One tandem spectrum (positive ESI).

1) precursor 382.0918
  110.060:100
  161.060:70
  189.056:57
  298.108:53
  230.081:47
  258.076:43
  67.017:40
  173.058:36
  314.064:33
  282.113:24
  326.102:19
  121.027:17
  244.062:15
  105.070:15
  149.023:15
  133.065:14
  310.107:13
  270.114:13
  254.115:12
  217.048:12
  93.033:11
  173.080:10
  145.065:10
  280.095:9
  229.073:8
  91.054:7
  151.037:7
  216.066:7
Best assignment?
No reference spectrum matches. Candidate ion formulas, none certain: C15H21NNaO7S+ (score 0.08, explains 100%). Fragments with one fitting formula: 105.070 C8H9+. Retention time: 2.8 min.

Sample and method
Sample origin: Penicillium atrosanguineum
MS platform: 6545 Q-TOF LC/MS
Preparation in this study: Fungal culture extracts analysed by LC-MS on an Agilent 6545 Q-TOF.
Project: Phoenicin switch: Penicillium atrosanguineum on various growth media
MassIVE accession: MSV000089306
